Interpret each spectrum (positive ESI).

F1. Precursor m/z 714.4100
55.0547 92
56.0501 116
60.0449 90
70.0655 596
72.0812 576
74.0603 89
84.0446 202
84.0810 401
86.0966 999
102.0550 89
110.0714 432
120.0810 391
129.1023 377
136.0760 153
By mass alone: 136.0760 C8H10NO+, 120.0810 C8H10N+, 110.0714 C5H8N3+, 102.0550 C4H8NO2+, 86.0966 C5H12N+, 84.0810 C5H10N+, 84.0446 C4H6NO+, 74.0603 C3H8NO+, 72.0812 C4H10N+, 70.0655 C4H8N+, 60.0449 C2H6NO+, 56.0501 C3H6N+, 55.0547 C4H7+. Often a marker: 136.0760 (tyrosine immonium), 120.0810 (phenylalanine immonium), 110.0714 (histidine immonium); isomers are possible. Elutes at 5.7 min.

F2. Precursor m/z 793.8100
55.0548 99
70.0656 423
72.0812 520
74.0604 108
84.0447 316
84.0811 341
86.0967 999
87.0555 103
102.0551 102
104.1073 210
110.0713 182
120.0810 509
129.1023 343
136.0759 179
By mass alone: 136.0759 C8H10NO+, 120.0810 C8H10N+, 110.0713 C5H8N3+, 104.1073 C5H14NO+, 102.0551 C4H8NO2+, 87.0555 C3H7N2O+, 86.0967 C5H12N+, 84.0811 C5H10N+, 84.0447 C4H6NO+, 74.0604 C3H8NO+, 72.0812 C4H10N+, 70.0656 C4H8N+, 55.0548 C4H7+. Often a marker: 136.0759 (tyrosine immonium), 120.0810 (phenylalanine immonium), 110.0713 (histidine immonium); isomers are possible. Elutes at 5.9 min.

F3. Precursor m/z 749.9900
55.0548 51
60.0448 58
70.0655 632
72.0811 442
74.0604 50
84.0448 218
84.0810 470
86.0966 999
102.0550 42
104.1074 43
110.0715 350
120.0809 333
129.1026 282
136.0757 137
By mass alone: 129.1026 C6H13N2O+, 120.0809 C8H10N+, 110.0715 C5H8N3+, 86.0966 C5H12N+, 84.0810 C5H10N+, 84.0448 C4H6NO+, 74.0604 C3H8NO+, 72.0811 C4H10N+, 70.0655 C4H8N+, 60.0448 C2H6NO+, 55.0548 C4H7+. Often a marker: 120.0809 (phenylalanine immonium), 110.0715 (histidine immonium), 86.0966 (leucine or isoleucine immonium); isomers are possible. Elutes at 6.5 min.

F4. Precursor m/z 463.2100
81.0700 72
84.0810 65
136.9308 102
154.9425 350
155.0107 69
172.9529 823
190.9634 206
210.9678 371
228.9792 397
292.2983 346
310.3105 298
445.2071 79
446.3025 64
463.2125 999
By mass alone: 84.0810 C5H10N+, 81.0700 C6H9+. Elutes at 6.5 min.

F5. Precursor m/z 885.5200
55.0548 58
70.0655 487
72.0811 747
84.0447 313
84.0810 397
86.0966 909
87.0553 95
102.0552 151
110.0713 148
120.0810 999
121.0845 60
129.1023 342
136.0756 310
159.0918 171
By mass alone: 159.0918 C10H11N2+, 120.0810 C8H10N+, 110.0713 C5H8N3+, 102.0552 C4H8NO2+, 87.0553 C3H7N2O+, 86.0966 C5H12N+, 84.0810 C5H10N+, 84.0447 C4H6NO+, 72.0811 C4H10N+, 70.0655 C4H8N+, 55.0548 C4H7+. Often a marker: 159.0918 (tryptophan immonium), 120.0810 (phenylalanine immonium), 86.0966 (leucine or isoleucine immonium); isomers are possible. Elutes at 6.5 min.

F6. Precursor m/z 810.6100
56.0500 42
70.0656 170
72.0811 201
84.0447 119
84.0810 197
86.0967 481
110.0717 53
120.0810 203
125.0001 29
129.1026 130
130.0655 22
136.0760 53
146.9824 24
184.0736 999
By mass alone: 136.0760 C8H10NO+, 129.1026 C6H13N2O+, 120.0810 C8H10N+, 86.0967 C5H12N+, 84.0810 C5H10N+, 84.0447 C4H6NO+, 72.0811 C4H10N+, 70.0656 C4H8N+. Often a marker: 120.0810 (phenylalanine immonium), 84.0810 (lysine or pipecolate immonium), 70.0656 (proline immonium); isomers are possible. Elutes at 6.6 min.

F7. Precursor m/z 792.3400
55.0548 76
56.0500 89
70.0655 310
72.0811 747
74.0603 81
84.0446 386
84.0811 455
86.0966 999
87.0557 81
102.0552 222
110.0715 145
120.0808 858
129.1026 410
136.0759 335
By mass alone: 136.0759 C8H10NO+, 129.1026 C6H13N2O+, 120.0808 C8H10N+, 110.0715 C5H8N3+, 102.0552 C4H8NO2+, 87.0557 C3H7N2O+, 86.0966 C5H12N+, 84.0811 C5H10N+, 84.0446 C4H6NO+, 74.0603 C3H8NO+, 72.0811 C4H10N+, 70.0655 C4H8N+, 56.0500 C3H6N+, 55.0548 C4H7+. Often a marker: 136.0759 (tyrosine immonium), 120.0808 (phenylalanine immonium), 86.0966 (leucine or isoleucine immonium); isomers are possible. Elutes at 6.7 min.

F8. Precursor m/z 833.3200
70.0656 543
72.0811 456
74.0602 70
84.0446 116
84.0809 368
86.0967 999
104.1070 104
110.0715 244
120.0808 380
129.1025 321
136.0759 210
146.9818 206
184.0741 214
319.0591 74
By mass alone: 136.0759 C8H10NO+, 129.1025 C6H13N2O+, 120.0808 C8H10N+, 110.0715 C5H8N3+, 104.1070 C5H14NO+, 86.0967 C5H12N+, 84.0809 C5H10N+, 84.0446 C4H6NO+, 74.0602 C3H8NO+, 72.0811 C4H10N+, 70.0656 C4H8N+. Often a marker: 136.0759 (tyrosine immonium), 120.0808 (phenylalanine immonium), 110.0715 (histidine immonium); isomers are possible. Elutes at 7.0 min.

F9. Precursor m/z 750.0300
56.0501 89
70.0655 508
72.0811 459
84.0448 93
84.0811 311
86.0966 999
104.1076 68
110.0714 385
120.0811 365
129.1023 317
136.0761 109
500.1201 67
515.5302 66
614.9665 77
By mass alone: 136.0761 C8H10NO+, 120.0811 C8H10N+, 110.0714 C5H8N3+, 104.1076 C5H14NO+, 86.0966 C5H12N+, 84.0811 C5H10N+, 84.0448 C4H6NO+, 72.0811 C4H10N+, 70.0655 C4H8N+, 56.0501 C3H6N+. Often a marker: 120.0811 (phenylalanine immonium), 110.0714 (histidine immonium), 86.0966 (leucine or isoleucine immonium); isomers are possible. Elutes at 7.1 min.

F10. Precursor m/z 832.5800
57.0702 46 C4H9+
59.0496 82 C3H7O+
86.0967 332 C5H12N+
92.9234 58
146.9815 448 C2H5NaO4P+
157.0963 52
183.9749 57
184.0739 999
185.0775 50
329.0921 57
Best ion formula, uncertain: C46H84NNaO8P+. Class: Glycerophospholipids. Estimated probability 0.81. Elutes at 9.0 min.

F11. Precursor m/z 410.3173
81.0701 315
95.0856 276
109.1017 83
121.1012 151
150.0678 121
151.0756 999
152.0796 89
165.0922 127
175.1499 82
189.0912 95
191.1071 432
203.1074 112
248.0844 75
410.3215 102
By mass alone: 121.1012 C9H13+, 109.1017 C8H13+, 95.0856 C7H11+, 81.0701 C6H9+. Elutes at 9.1 min.

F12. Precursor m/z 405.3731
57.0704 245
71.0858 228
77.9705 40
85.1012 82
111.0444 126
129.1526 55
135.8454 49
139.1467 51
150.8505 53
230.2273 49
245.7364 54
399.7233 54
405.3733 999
Tentative formulas, best first: C27H49O2+ 0.62. Under C27H49O2+: fragments: 111.0444 C6H7O2+, 85.1012 C6H13+, 71.0858 C5H11+, 57.0704 C4H9+. Elutes at 9.7 min.

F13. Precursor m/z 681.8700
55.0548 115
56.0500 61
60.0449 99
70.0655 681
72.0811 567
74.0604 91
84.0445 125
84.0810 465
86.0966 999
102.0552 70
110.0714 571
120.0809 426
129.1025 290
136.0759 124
By mass alone: 136.0759 C8H10NO+, 129.1025 C6H13N2O+, 120.0809 C8H10N+, 110.0714 C5H8N3+, 102.0552 C4H8NO2+, 86.0966 C5H12N+, 84.0810 C5H10N+, 84.0445 C4H6NO+, 74.0604 C3H8NO+, 72.0811 C4H10N+, 70.0655 C4H8N+, 60.0449 C2H6NO+, 56.0500 C3H6N+, 55.0548 C4H7+. Often a marker: 120.0809 (phenylalanine immonium), 110.0714 (histidine immonium), 86.0966 (leucine or isoleucine immonium); isomers are possible. Elutes at 11.9 min.

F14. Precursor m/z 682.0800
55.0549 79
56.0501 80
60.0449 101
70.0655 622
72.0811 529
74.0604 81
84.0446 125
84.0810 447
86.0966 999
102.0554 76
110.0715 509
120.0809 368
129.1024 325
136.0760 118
By mass alone: 136.0760 C8H10NO+, 129.1024 C6H13N2O+, 120.0809 C8H10N+, 110.0715 C5H8N3+, 102.0554 C4H8NO2+, 86.0966 C5H12N+, 84.0810 C5H10N+, 84.0446 C4H6NO+, 74.0604 C3H8NO+, 72.0811 C4H10N+, 70.0655 C4H8N+, 60.0449 C2H6NO+, 56.0501 C3H6N+, 55.0549 C4H7+. Often a marker: 120.0809 (phenylalanine immonium), 110.0715 (histidine immonium), 86.0966 (leucine or isoleucine immonium); isomers are possible. Elutes at 12.0 min.

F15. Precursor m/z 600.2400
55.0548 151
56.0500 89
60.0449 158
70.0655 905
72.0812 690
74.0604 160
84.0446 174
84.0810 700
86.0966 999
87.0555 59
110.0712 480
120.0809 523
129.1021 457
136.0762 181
Tentative formulas, best first: C26H38N3O13+ 0.16. By mass alone: 136.0762 C8H10NO+, 120.0809 C8H10N+, 110.0712 C5H8N3+, 87.0555 C3H7N2O+, 86.0966 C5H12N+, 84.0810 C5H10N+, 84.0446 C4H6NO+, 74.0604 C3H8NO+, 72.0812 C4H10N+, 70.0655 C4H8N+, 60.0449 C2H6NO+, 56.0500 C3H6N+, 55.0548 C4H7+. Often a marker: 136.0762 (tyrosine immonium), 120.0809 (phenylalanine immonium), 110.0712 (histidine immonium); isomers are possible. Elutes at 12.0 min.

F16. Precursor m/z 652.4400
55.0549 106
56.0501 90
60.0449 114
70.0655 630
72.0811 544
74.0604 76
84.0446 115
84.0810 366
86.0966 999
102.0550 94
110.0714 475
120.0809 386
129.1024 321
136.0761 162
By mass alone: 136.0761 C8H10NO+, 129.1024 C6H13N2O+, 120.0809 C8H10N+, 110.0714 C5H8N3+, 102.0550 C4H8NO2+, 86.0966 C5H12N+, 84.0810 C5H10N+, 84.0446 C4H6NO+, 74.0604 C3H8NO+, 72.0811 C4H10N+, 70.0655 C4H8N+, 60.0449 C2H6NO+, 56.0501 C3H6N+, 55.0549 C4H7+. Often a marker: 136.0761 (tyrosine immonium), 120.0809 (phenylalanine immonium), 110.0714 (histidine immonium); isomers are possible. Elutes at 12.0 min.

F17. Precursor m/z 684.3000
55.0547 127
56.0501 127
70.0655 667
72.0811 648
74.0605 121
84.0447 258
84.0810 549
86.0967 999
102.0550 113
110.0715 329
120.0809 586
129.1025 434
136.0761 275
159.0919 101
By mass alone: 159.0919 C10H11N2+, 136.0761 C8H10NO+, 129.1025 C6H13N2O+, 120.0809 C8H10N+, 102.0550 C4H8NO2+, 86.0967 C5H12N+, 84.0810 C5H10N+, 84.0447 C4H6NO+, 74.0605 C3H8NO+, 72.0811 C4H10N+, 70.0655 C4H8N+, 56.0501 C3H6N+, 55.0547 C4H7+. Often a marker: 136.0761 (tyrosine immonium), 120.0809 (phenylalanine immonium), 86.0967 (leucine or isoleucine immonium); isomers are possible. Elutes at 12.0 min.

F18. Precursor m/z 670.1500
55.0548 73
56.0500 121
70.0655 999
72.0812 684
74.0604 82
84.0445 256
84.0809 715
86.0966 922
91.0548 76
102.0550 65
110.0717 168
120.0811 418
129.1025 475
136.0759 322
Tentative formulas, best first: C23H33N3O18P+ 0.09. By mass alone: 136.0759 C8H10NO+, 129.1025 C6H13N2O+, 120.0811 C8H10N+, 102.0550 C4H8NO2+, 91.0548 C7H7+, 86.0966 C5H12N+, 84.0809 C5H10N+, 84.0445 C4H6NO+, 74.0604 C3H8NO+, 72.0812 C4H10N+, 70.0655 C4H8N+, 56.0500 C3H6N+, 55.0548 C4H7+. Often a marker: 136.0759 (tyrosine immonium), 120.0811 (phenylalanine immonium), 86.0966 (leucine or isoleucine immonium); isomers are possible. Elutes at 12.0 min.

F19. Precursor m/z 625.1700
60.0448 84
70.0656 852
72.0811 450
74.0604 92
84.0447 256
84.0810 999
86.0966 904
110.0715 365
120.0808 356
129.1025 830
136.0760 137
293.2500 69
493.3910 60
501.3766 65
By mass alone: 136.0760 C8H10NO+, 129.1025 C6H13N2O+, 120.0808 C8H10N+, 110.0715 C5H8N3+, 86.0966 C5H12N+, 84.0810 C5H10N+, 84.0447 C4H6NO+, 74.0604 C3H8NO+, 72.0811 C4H10N+, 70.0656 C4H8N+, 60.0448 C2H6NO+. Often a marker: 120.0808 (phenylalanine immonium), 110.0715 (histidine immonium), 86.0966 (leucine or isoleucine immonium); isomers are possible. Elutes at 12.1 min.

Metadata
Organism: Mus musculus
Mass spectrometer: Q Exactive
Preparation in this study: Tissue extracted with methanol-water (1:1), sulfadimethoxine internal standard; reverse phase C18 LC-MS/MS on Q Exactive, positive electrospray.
Extract: methanol-water (1:1)
Method: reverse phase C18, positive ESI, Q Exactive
Data set: ABX 3D Mouse Plates 1-16
Tags: 3DMouse
Accession: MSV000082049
